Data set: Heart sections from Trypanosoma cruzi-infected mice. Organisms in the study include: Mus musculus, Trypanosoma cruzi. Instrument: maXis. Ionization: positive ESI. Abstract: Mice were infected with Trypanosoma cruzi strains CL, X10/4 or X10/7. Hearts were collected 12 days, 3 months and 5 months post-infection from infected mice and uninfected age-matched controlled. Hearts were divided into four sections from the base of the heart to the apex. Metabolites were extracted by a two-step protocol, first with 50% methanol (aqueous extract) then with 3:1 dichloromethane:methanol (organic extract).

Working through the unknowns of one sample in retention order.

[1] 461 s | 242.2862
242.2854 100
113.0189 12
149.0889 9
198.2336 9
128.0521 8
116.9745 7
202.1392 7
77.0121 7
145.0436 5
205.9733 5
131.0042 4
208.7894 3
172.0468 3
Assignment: Tentative composition C16H36N+. This scan alone may not settle the call.

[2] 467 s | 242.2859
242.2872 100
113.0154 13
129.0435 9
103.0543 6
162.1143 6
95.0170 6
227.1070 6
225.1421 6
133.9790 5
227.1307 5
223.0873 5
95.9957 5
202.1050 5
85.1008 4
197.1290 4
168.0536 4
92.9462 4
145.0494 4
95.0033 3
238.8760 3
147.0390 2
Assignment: Tentative composition C16H36N+. This scan alone may not settle the call.

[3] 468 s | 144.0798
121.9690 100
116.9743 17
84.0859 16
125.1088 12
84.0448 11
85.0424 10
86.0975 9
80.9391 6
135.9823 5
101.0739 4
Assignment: No annotation.

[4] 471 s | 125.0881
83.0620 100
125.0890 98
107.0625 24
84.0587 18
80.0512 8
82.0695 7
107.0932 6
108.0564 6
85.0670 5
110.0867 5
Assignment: Not annotated.

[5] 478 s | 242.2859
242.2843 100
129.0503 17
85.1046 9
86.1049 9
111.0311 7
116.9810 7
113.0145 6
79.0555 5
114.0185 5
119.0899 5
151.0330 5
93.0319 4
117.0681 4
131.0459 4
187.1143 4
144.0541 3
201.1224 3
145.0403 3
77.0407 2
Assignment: Tentative composition C16H36N+. This scan alone may not settle the call.

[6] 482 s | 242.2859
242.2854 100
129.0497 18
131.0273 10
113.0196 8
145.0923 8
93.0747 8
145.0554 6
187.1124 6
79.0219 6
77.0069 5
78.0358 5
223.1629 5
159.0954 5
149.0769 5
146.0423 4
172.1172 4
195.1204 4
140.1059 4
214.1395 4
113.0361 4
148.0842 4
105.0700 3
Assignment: Ion formula C16H36N+; adduct and structure open. This scan alone may not settle the call.

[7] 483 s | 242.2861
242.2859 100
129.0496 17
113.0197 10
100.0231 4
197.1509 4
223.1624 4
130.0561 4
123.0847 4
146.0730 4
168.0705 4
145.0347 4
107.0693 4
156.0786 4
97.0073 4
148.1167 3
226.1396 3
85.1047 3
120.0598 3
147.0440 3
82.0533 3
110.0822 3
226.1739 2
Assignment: Tentative composition C16H36N+. This scan alone may not settle the call.

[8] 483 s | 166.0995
124.0879 100 C6H10N3+ (C2H2O lost)
83.0587 14
125.0640 11
81.0489 11
166.1012 9
125.0904 8
148.0859 8 C8H10N3+ (H2O lost)
108.0439 8 C6H6NO+ (C2H6N2 lost)
81.0737 7
80.0521 7
104.0499 6 C7H6N+ (CH6N2O lost)
122.0760 6
107.0494 6 C7H7O+ (CH5N3 lost)
136.0255 3
Assignment: Ion C8H12N3O+, likely [M+H]+ of C8H11N3O; structure open. This scan alone may not settle the call.
